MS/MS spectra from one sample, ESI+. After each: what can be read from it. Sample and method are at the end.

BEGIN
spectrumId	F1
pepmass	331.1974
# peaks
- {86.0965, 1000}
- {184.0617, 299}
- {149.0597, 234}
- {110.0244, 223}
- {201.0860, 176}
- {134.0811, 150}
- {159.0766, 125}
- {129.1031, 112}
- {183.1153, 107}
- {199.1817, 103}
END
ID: Tentative composition C14H27N4O5+. The call may need more than this one scan. It comes off at 117 s.

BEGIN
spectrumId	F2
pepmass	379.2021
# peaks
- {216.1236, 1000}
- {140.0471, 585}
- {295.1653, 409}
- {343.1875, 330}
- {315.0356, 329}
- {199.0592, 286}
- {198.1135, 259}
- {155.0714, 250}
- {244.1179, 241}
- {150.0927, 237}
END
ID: By mass alone: 155.0714 C8H11O3+. It comes off at 109 s.

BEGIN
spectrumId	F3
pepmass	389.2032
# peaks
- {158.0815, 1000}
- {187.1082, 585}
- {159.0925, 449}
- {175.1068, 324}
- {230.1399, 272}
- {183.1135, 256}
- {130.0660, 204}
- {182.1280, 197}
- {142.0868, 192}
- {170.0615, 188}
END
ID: By mass alone: 159.0925 C10H11N2+, 158.0815 C7H12NO3+, 142.0868 C7H12NO2+, 130.0660 C9H8N+. Commonly read as 159.0925 (tryptophan immonium), 130.0660 (indole methylene), though other structures fit. It comes off at 114 s.

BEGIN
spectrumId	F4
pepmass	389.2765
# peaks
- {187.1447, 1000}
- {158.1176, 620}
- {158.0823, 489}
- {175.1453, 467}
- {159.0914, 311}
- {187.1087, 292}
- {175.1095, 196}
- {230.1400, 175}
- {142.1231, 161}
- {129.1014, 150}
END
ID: By mass alone: 159.0914 C10H11N2+, 158.0823 C7H12NO3+, 142.1231 C8H16NO+. Commonly read as 159.0914 (tryptophan immonium), though other structures fit. It comes off at 109 s.

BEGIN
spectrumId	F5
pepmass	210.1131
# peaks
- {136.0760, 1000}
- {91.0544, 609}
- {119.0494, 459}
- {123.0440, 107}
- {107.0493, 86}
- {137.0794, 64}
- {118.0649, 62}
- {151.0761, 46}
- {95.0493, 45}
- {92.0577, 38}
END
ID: Losses from the precursor: C3H9NO2 to 119.0494. Fragment formulas: 136.0760 C8H10NO+, 123.0440 C7H7O2+, 119.0494 C8H7O+, 118.0649 C8H8N+, 107.0493 C7H7O+, 91.0544 C7H7+. Tentatively Tyrosine ethyl ester, CCOC(=O)C(N)Cc1ccc(O)cc1 (C11H15NO3, [M+H]+). Likely class: Carboxylic acids and derivatives. It comes off at 107 s.
Candidates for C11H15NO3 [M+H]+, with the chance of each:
- Tyrosine ethyl ester, CCOC(=O)C(N)Cc1ccc(O)cc1 67%
- something else 33%

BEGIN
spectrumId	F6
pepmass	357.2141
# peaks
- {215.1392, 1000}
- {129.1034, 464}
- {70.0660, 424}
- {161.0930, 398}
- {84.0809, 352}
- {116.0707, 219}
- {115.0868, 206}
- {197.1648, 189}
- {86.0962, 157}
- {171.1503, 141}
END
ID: Assigned ions: 215.1392 C10H19N2O3+, 70.0660 C4H8N+. Tentative composition C16H29N4O5+. It comes off at 115 s.

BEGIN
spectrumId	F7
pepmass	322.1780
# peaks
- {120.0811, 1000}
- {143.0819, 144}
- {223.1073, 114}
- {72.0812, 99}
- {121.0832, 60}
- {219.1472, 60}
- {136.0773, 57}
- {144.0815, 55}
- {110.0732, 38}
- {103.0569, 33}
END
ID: Fragment formulas: 223.1073 C11H15N2O3+, 144.0815 C10H10N+, 143.0819 C6H11N2O2+, 72.0812 C4H10N+. [M+H]+ of C16H23N3O4; probably Val-Phe-Gly, CC(C)C(N)C(=O)NC(Cc1ccccc1)C(=O)NCC(=O)O or a near isomer. Likely class: Polypeptides. It comes off at 109 s.
Candidates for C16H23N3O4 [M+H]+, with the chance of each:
- Val-Phe-Gly, CC(C)C(N)C(=O)NC(Cc1ccccc1)C(=O)NCC(=O)O 70%
- something else 30%

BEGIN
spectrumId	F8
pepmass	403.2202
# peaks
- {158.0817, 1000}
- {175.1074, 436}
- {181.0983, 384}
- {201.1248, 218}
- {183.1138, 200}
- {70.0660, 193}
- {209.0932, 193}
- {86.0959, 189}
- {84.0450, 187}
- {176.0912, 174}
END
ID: Assigned ions: 175.1074 C7H15N2O3+, 158.0817 C7H12NO3+. Tentative composition C17H31N4O7+. It comes off at 114 s.

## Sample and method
Source given for the study: food metagenome
MS platform: maXis
Preparation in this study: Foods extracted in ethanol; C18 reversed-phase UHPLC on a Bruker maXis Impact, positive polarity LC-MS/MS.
Dose: 1x dilution
Material: food
Extract: ethanol
Method: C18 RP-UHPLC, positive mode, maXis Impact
Title: FOOD Project - Plate 1
Tags: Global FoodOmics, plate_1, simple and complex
